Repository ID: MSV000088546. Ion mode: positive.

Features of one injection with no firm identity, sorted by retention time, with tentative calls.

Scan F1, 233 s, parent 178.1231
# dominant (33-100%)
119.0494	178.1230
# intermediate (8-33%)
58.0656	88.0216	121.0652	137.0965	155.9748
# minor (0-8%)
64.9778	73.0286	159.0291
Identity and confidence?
The ion is C11H16NO+. This scan alone may not settle the call.
Peak assignments: m/z 58.0656 C3H8N+; m/z 119.0494 C8H7O+; m/z 121.0652 C8H9O+; m/z 137.0965 C9H13O+; m/z 178.1230 C11H16NO+ precursor

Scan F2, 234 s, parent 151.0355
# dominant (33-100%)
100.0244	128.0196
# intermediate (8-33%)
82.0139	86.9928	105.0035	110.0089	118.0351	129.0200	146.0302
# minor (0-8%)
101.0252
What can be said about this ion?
Likely magnesium adduct ion: MgC5H7N2O2+.

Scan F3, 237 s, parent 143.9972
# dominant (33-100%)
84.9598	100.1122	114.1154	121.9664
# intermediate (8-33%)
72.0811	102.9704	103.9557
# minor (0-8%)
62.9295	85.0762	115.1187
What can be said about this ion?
No confident formula. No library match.

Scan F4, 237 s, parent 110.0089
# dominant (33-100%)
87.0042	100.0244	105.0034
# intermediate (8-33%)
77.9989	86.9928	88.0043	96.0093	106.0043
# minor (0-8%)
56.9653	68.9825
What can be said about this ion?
Likely magnesium adduct ion: MgC3H4NO2+.

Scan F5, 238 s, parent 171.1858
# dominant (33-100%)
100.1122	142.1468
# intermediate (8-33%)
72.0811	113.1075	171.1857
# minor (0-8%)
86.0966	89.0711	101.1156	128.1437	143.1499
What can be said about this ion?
C10H23N2+; most likely C10H22N2 as [M+H]+. No structure assigned.
Possible structures for C10H22N2 [M+H]+ (probability): N,N,N',N'-tetraethylethene-1,2-diamine, CCN(C=CN(CC)CC)CC: 17%; other: 83%
Peak assignments: m/z 72.0811 C4H10N+; m/z 86.0966 C5H12N+; m/z 100.1122 C6H14N+; m/z 113.1075 C6H13N2+; m/z 128.1437 C8H18N+; m/z 171.1857 C10H23N2+ precursor

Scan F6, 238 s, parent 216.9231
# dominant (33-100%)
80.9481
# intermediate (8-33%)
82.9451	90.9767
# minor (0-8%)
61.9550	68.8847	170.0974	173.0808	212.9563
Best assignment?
Likely salt cluster ion: C2O2ClF3Na3+.

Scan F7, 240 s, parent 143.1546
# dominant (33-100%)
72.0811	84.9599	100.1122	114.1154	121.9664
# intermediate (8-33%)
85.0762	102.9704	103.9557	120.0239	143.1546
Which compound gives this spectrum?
C8H19N2+; most likely C8H18N2 as [M+H]+. No structure assigned.
Peak assignments: m/z 72.0811 C4H10N+; m/z 85.0762 C4H9N2+; m/z 100.1122 C6H14N+; m/z 143.1546 C8H19N2+ precursor

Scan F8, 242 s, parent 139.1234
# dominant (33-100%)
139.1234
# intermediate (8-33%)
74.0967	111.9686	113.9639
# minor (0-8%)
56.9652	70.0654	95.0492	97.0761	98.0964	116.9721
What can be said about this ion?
Tentative composition C8H15N2+. This scan alone may not settle the call.

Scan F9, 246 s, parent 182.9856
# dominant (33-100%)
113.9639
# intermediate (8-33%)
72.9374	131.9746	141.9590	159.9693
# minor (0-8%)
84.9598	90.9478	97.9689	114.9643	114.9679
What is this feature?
Likely inorganic or metal-containing ion.

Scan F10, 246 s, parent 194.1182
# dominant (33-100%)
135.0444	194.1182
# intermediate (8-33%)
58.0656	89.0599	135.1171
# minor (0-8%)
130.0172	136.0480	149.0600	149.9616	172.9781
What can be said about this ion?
Tentative composition C11H16NO2+.
Possible structures for C11H16NO2 [M]+ (probability): (3-carboxyphenyl)methyl-trimethylazanium, C[N+](C)(C)Cc1cccc(C(=O)O)c1: 47%; (4-carboxyphenyl)methyl-trimethylazanium, C[N+](C)(C)Cc1ccc(C(=O)O)cc1: 5%; other: 48%
Peak assignments: m/z 58.0656 C3H8N+; m/z 135.0444 C8H7O2+; m/z 135.1171 C10H15+; m/z 149.0600 C9H9O2+; m/z 194.1182 C11H16NO2+ precursor

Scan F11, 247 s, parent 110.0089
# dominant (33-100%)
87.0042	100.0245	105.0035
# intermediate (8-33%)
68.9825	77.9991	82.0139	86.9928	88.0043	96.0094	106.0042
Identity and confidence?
Likely magnesium adduct ion: MgC3H4NO2+.

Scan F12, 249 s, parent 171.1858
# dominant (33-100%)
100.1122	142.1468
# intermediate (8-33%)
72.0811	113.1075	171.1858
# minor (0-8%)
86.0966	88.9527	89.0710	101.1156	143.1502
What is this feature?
C10H23N2+; most likely C10H22N2 as [M+H]+. No structure assigned.
Possible structures for C10H22N2 [M+H]+ (probability): N,N,N',N'-tetraethylethene-1,2-diamine, CCN(C=CN(CC)CC)CC: 17%; other: 83%
Peak assignments: m/z 72.0811 C4H10N+; m/z 86.0966 C5H12N+; m/z 100.1122 C6H14N+; m/z 113.1075 C6H13N2+; m/z 171.1858 C10H23N2+ precursor

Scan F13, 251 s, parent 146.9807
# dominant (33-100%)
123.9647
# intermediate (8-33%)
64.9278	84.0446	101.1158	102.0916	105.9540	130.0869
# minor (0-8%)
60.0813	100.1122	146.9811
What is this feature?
Likely inorganic or metal-containing ion.

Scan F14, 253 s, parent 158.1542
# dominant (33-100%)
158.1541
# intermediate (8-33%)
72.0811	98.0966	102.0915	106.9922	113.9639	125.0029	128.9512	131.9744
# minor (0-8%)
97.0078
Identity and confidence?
The ion is C9H20NO+.

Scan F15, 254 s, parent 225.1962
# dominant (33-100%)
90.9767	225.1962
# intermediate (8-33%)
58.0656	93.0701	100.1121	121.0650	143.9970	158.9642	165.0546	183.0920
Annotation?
Tentative composition C13H25N2O+. This scan alone may not settle the call.
Peak assignments: m/z 58.0656 C3H8N+; m/z 93.0701 C7H9+; m/z 100.1121 C6H14N+; m/z 121.0650 C8H9O+; m/z 225.1962 C13H25N2O+ precursor
